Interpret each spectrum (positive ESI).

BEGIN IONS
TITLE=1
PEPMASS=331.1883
165.0545 100 C9H9O3+
149.0600 100 C9H9O2+
121.0276 60 C7H5O2+
331.1850 30 C18H28NaO4+ precursor
166.0583 7
150.0614 7
105.0330 5 C7H5O+
122.0324 4
329.1609 3
END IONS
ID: Tentative composition C18H28NaO4+. A better scan would help confirm this. Confidence 0.84. Observed at 4.4 min.

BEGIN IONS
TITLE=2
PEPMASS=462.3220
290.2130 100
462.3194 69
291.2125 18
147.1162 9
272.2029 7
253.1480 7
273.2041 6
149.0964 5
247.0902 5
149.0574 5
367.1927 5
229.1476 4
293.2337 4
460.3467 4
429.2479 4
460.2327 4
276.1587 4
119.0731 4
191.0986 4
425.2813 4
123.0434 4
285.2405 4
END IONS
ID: Tentative composition C27H44NO5+. A better scan would help confirm this. Observed at 4.5 min.

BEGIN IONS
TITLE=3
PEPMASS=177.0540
149.0228 100 C8H5O3+
150.0276 16
177.0578 8
167.0334 5
148.9859 5
162.0338 4
136.9319 3
END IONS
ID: The ion is C10H9O3+. A better scan would help confirm this. Confidence 0.95. Observed at 4.5 min.
Structure candidates for C10H10O4 [M+H-H2O]+, most likely first: 0.29 Monoethyl phthalate, CCOC(=O)c1ccccc1C(=O)O; 0.71 something else

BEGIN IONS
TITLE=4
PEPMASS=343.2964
240.2305 100 C15H30NO+
163.0761 100
105.0337 32 C7H5O+
209.0588 13
178.9972 10
241.2389 10
209.1513 10
127.0763 9
299.1797 9
322.1433 8
164.0809 8
173.0960 8 C12H13O+
219.0846 8
284.9033 8
275.1023 8
144.1449 8
274.1116 8
189.0865 7
77.0378 7 C6H5+
157.0956 7
255.0901 7
308.1888 7
END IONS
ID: Tentative composition C19H39N2O3+. Likely class: Carboxylic acids and derivatives. Confidence 0.90. Observed at 4.5 min.

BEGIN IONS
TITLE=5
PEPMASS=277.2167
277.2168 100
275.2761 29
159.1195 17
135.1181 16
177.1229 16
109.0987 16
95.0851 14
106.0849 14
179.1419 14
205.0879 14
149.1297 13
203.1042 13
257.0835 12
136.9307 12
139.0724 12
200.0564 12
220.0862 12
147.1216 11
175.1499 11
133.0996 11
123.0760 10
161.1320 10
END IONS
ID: Tentative composition C18H29O2+. Observed at 4.5 min.

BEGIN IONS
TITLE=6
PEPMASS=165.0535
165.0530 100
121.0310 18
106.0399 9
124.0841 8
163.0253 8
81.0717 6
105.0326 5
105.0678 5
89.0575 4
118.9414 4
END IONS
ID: The ion is C9H9O3+. A better scan would help confirm this. Observed at 4.6 min.

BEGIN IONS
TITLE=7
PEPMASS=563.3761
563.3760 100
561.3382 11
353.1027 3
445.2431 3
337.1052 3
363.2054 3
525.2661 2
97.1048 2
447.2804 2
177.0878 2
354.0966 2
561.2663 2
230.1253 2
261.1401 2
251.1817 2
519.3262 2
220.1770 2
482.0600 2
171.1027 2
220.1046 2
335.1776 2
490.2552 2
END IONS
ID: The ion is C27H56NaO10+. Another ion of the same compound would help confirm this. Observed at 4.6 min.

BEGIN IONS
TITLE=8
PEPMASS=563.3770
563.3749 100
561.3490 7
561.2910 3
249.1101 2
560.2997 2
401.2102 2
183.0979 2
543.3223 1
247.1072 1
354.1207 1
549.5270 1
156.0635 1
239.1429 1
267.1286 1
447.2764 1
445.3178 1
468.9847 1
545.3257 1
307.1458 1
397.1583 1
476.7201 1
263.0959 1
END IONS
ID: The ion is C27H56NaO10+. Another ion of the same compound would help confirm this. Observed at 4.6 min.

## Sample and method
Source: Homo sapiens
Acquired on: maXis
Preparation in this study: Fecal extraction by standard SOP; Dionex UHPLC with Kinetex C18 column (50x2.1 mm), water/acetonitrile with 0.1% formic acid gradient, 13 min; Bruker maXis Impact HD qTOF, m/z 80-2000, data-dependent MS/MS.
Material: feces
Data set: Danone fermentation study
MassIVE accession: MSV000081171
